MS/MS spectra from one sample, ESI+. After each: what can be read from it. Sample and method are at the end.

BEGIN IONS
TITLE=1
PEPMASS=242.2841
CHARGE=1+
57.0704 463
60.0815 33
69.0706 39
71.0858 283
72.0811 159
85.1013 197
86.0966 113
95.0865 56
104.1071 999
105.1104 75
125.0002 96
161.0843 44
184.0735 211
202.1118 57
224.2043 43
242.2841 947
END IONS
Ion formula C16H36N+; adduct and structure open. It comes off at 4.2 min.
Peak formulas, by exact mass: 242.2841: precursor | 86.0966: C5H12N+ | 85.1013: C6H13+ | 72.0811: C4H10N+ | 71.0858: C5H11+ | 57.0704: C4H9+

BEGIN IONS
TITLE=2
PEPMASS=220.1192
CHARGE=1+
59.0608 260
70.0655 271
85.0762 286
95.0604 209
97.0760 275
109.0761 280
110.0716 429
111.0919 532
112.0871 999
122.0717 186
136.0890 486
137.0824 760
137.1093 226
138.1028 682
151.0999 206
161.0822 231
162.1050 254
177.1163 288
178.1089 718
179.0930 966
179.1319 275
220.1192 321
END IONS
Best ion formula, uncertain: C10H14N5O+. It comes off at 6.2 min.
Peak formulas, by exact mass: 220.1192: precursor | 179.0930: C8H11N4O+ | 178.1089: C8H12N5+ | 161.0822: C8H9N4+ | 138.1028: C7H12N3+ | 137.0824: C6H9N4+ | 122.0717: C6H8N3+ | 112.0871: C5H10N3+ | 111.0919: C6H11N2+ | 110.0716: C5H8N3+ | 109.0761: C6H9N2+ | 97.0760: C5H9N2+ | 95.0604: C5H7N2+ | 85.0762: C4H9N2+ | 70.0655: C4H8N+ | 59.0608: C2H7N2+

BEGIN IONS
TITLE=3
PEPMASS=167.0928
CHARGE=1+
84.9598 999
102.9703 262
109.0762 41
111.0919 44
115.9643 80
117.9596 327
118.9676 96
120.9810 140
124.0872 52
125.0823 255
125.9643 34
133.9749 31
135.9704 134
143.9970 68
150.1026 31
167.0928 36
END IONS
Ion formula C7H11N4O+; adduct and structure open. A better scan would help confirm this. Some main peaks are unassigned, so the spectrum may be mixed. It comes off at 7.8 min.

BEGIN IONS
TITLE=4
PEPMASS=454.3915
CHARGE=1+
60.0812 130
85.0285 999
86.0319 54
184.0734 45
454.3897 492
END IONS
Ion formula C27H52NO4+; adduct and structure open. A better scan would help confirm this. It comes off at 4.5 min.
Peak formulas, by exact mass: 454.3897: precursor | 85.0285: C4H5O2+ | 60.0812: C3H10N+

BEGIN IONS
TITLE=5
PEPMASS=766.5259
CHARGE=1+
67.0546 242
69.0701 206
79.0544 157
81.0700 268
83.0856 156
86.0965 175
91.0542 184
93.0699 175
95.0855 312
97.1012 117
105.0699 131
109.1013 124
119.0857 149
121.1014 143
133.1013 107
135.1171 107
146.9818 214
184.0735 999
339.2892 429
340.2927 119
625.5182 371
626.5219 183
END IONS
Small ions: 135.1171 C10H15+, 133.1013 C10H13+, 121.1014 C9H13+, 119.0857 C9H11+, 109.1013 C8H13+, 105.0699 C8H9+, 97.1012 C7H13+, 95.0855 C7H11+, 93.0699 C7H9+, 91.0542 C7H7+, 86.0965 C5H12N+, 83.0856 C6H11+, 81.0700 C6H9+, 79.0544 C6H7+, 69.0701 C5H9+, 67.0546 C5H7+. Often a marker: 91.0542 (benzyl or tropylium); isomers are possible. Formula: undetermined. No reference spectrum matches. It comes off at 5.3 min.

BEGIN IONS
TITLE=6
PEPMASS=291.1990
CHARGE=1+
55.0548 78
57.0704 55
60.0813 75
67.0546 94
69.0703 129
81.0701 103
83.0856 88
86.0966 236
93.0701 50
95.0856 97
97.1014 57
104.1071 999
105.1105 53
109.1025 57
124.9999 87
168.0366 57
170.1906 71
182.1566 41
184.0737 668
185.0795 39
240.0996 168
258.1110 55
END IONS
Small ions: 109.1025 C8H13+, 104.1071 C5H14NO+, 97.1014 C7H13+, 86.0966 C5H12N+, 83.0856 C6H11+, 81.0701 C6H9+, 69.0703 C5H9+, 67.0546 C5H7+, 60.0813 C3H10N+, 57.0704 C4H9+, 55.0548 C4H7+. Often a marker: 104.1071 (choline); isomers are possible. Formula: undetermined. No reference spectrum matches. It comes off at 3.8 min.

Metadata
Organism or sample type: Mus musculus
MS platform: Q-Exactive
Preparation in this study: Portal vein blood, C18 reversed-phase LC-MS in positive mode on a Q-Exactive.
Material: portal vein blood
Medium: high-fat diet
Genotype: LDLR knockout
Method: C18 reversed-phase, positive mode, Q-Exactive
Data set: Mouse Blood Metabolites
